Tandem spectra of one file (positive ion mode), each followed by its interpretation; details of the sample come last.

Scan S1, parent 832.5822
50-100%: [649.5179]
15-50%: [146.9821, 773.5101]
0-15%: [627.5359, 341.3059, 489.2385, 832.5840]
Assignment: Tentatively the lipid PC 38:4 (C46H84NO8P, [M+Na]+). Confidence 0.50. Retention time: 1247 s.
Peaks: 832.5840 = C46H84NNaO8P+ precursor | 773.5101 = C43H75NaO8P+ loss of C3H9N | 489.2385 = C25H39NaO6P+ | 341.3059 = C21H41O3+ | 146.9821 = C2H5NaO4P+

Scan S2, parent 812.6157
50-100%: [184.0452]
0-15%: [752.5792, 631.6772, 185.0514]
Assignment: The ion is C46H87NO8P+. This scan alone may not settle the call. Retention time: 1264 s.

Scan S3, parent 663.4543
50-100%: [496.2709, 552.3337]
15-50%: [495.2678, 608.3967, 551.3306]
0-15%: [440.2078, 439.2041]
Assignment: Likely Tris(2,4-di-tert-butylphenyl)phosphate, CC(C)(C)c1ccc(OP(=O)(Oc2ccc(C(C)(C)C)cc2C(C)(C)C)Oc2ccc(C(C)(C)C)cc2C(C)(C)C)c(C(C)(C)C)c1 (C42H63O4P, [M+H]+). Retention time: 1266 s.

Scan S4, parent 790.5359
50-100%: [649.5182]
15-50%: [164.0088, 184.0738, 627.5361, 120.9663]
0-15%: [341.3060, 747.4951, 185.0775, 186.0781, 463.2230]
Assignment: Best ion formula, uncertain: C43H78NNaO8P+. Another ion of the same compound would help confirm this. Confidence 0.79. Retention time: 1266 s.
Peaks: 747.4951 = C41H73NaO8P+ loss of C2H5N | 463.2230 = C23H37NaO6P+ | 341.3060 = C21H41O3+ | 164.0088 = C2H8NNaO4P+

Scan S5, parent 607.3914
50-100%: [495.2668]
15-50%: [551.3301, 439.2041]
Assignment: Ion C38H56O4P+, likely [M+H]+ of C38H55O4P; structure open. Likely class: Organic phosphoric acids and derivatives. Confidence 0.88. Retention time: 1268 s.
Ranked candidates for C38H55O4P [M+H]+: CC(C)(C)c1ccc(OP(=O)(Oc2ccc(C(C)(C)C)cc2C(C)(C)C)Oc2ccc(C(C)(C)C)cc2C(C)(C)C)cc1 (in silico) 16% | (2-tert-butylphenyl) bis(2,4-ditert-butylphenyl) phosphate, CC(C)(C)c1ccc(OP(=O)(Oc2ccccc2C(C)(C)C)Oc2ccc(C(C)(C)C)cc2C(C)(C)C)c(C(C)(C)C)c1 4% | other 80%
Peaks: 551.3301 = C34H48O4P+ loss of C4H8 | 495.2668 = C30H40O4P+ | 439.2041 = C26H32O4P+

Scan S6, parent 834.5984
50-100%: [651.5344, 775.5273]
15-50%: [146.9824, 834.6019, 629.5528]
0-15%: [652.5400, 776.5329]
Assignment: Best ion formula, uncertain: C46H86NNaO8P+. Likely class: Glycerophospholipids. Confidence 0.59. Retention time: 1279 s.
Peaks: 834.6019 = C46H86NNaO8P+ precursor | 775.5273 = C43H77NaO8P+ loss of C3H9N | 629.5528 = C41H73O4+ | 146.9824 = C2H5NaO4P+

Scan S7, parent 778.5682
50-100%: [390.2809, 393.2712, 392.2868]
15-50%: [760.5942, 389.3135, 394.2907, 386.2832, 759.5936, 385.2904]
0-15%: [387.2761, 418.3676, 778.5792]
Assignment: Best ion formula, uncertain: C45H79NO7P+. The selected precursor is its M+2 isotope peak. Confidence 0.63. Retention time: 1295 s.

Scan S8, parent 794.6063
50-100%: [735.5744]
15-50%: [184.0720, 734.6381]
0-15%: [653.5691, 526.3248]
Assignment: Best ion formula, uncertain: C46H85NO7P+. Retention time: 1296 s.

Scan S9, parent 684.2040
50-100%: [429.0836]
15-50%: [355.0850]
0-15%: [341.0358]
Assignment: Likely siloxane background ion. This scan alone may not settle the call. Confidence 0.93. Retention time: 1304 s.

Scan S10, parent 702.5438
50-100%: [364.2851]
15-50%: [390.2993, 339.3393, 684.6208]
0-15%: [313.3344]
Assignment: Best ion formula, uncertain: C39H77NO7P+. Likely class: Glycerophospholipids. This scan alone may not settle the call. Confidence 0.72. Retention time: 1306 s.
Peaks: 364.2851 = C22H38NO3+

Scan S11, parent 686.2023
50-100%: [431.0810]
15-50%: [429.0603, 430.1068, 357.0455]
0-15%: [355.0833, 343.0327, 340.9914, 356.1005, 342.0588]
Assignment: Likely siloxane background ion. This scan alone may not settle the call. Confidence 0.93. Retention time: 1306 s.

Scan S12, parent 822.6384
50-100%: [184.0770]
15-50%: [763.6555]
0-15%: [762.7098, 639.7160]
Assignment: Likely the lipid PC O-40:5 (C48H88NO7P, [M+H]+). This scan alone may not settle the call. Confidence 0.85. Retention time: 1310 s.
Peaks: 184.0770 = C12H10NO+

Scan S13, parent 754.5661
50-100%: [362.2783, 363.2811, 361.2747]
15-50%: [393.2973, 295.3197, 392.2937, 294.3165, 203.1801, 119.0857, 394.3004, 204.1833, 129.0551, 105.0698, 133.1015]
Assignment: Small ions: 133.1015 C10H13+, 129.0551 C6H9O3+, 119.0857 C9H11+, 105.0698 C8H9+. Retention time: 1312 s.

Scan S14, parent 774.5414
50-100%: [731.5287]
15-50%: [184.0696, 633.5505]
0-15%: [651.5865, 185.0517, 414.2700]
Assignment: Best ion formula, uncertain: C43H78NNaO7P+. This scan alone may not settle the call. Retention time: 1313 s.

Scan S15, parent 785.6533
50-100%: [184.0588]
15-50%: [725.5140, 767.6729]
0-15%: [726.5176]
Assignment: Best ion formula, uncertain: C45H90N2O6P+. This scan alone may not settle the call. Retention time: 1317 s.

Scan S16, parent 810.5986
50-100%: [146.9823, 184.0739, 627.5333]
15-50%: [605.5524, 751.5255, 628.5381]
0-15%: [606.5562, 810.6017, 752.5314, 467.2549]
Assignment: The ion is C44H86NNaO8P+. This scan alone may not settle the call. Confidence 0.92. Retention time: 1317 s.
Peaks: 810.6017 = C44H86NNaO8P+ precursor | 751.5255 = C41H77NaO8P+ loss of C3H9N | 605.5524 = C39H73O4+ | 467.2549 = C23H41NaO6P+ | 146.9823 = C2H5NaO4P+

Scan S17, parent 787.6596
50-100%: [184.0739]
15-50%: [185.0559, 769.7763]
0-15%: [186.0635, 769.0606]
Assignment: Tentatively the lipid SM 40:2;O2 (C45H89N2O6P, [M+H]+). The selected precursor is its M+2 isotope peak. Confidence 0.56. Retention time: 1319 s.

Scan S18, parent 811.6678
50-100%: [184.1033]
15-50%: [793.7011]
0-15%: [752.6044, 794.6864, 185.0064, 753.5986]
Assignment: Best ion formula, uncertain: C47H92N2O6P+. This scan alone may not settle the call. Much of the strong signal is not assigned to this ion. Retention time: 1327 s.

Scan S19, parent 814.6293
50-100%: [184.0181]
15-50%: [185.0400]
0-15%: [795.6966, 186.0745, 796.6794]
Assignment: Best ion formula, uncertain: C46H89NO8P+. This scan alone may not settle the call. Much of the strong signal is not assigned to this ion. Retention time: 1331 s.

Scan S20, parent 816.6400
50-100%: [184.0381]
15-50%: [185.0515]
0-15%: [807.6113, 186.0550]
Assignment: Best ion formula, uncertain: C46H89NO8P+. The selected precursor is its M+2 isotope peak. Confidence 0.52. Retention time: 1337 s.

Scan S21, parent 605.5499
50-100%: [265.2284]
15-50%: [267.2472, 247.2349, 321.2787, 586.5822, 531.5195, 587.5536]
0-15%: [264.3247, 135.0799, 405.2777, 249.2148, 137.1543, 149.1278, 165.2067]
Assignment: Best ion formula, uncertain: C39H73O4+. Retention time: 1341 s.

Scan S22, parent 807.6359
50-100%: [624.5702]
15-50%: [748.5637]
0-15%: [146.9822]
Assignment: Tentatively the lipid SM 40:2;O2 (C45H89N2O6P, [M+Na]+). Confidence 0.51. Retention time: 1341 s.
Peaks: 748.5637 = C42H80NNaO6P+ loss of C3H9N | 146.9822 = C2H5NaO4P+

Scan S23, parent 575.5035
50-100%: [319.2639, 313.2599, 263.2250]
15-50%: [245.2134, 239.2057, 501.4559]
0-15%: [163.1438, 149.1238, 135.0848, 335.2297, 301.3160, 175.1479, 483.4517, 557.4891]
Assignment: Best ion formula, uncertain: C37H67O4+. Retention time: 1343 s.

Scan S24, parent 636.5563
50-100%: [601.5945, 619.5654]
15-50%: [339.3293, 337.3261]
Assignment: Likely inorganic or metal-containing ion. Confidence 0.80. Retention time: 1346 s.

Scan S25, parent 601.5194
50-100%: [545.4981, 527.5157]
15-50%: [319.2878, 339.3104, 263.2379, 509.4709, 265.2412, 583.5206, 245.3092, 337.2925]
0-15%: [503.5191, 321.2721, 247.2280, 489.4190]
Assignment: Best ion formula, uncertain: C39H69O4+. Retention time: 1349 s.

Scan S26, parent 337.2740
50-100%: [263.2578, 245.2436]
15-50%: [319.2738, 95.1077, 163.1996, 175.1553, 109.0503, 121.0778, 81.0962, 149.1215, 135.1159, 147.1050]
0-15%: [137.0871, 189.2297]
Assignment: Best ion formula, uncertain: C21H37O3+. This scan alone may not settle the call. Much of the strong signal is not assigned to this ion. Retention time: 1350 s.

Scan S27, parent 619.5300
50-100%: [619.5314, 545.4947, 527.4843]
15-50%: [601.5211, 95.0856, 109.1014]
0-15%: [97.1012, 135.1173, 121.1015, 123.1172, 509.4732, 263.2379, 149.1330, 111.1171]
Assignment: Ion C39H71O5+, likely [M+H]+ of C39H70O5; structure open. Confidence 0.84. Retention time: 1350 s.
Peaks: 619.5314 = C39H71O5+ precursor | 601.5211 = C39H69O4+ loss of H2O | 545.4947 = C36H65O3+ loss of C3H6O2 | 527.4843 = C36H63O2+ loss of C3H8O3 | 509.4732 = C36H61O+ | 263.2379 = C18H31O+ | 149.1330 = C11H17+ | 135.1173 = C10H15+ | 123.1172 = C9H15+ | 121.1015 = C9H13+ | 111.1171 = C8H15+ | 109.1014 = C8H13+ | 97.1012 = C7H13+ | 95.0856 = C7H11+

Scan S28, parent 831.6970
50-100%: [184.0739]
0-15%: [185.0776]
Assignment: Ion C47H96N2O7P+, likely [M+H]+ of C47H95N2O7P; structure open. Confidence 0.85. Retention time: 1351 s.
Peaks: 184.0739 = C5H15NO4P+

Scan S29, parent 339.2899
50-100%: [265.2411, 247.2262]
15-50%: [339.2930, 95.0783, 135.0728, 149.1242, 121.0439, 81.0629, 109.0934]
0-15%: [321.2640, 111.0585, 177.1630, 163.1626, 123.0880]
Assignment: The ion is C21H39O3+. This scan alone may not settle the call. Much of the strong signal is not assigned to this ion. Retention time: 1352 s.

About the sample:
Organism or sample type: Homo sapiens
MS platform: LTQ Velos ETD
Material: blood plasma
Method: LC-MS/MS lipidomics positive mode
Clinical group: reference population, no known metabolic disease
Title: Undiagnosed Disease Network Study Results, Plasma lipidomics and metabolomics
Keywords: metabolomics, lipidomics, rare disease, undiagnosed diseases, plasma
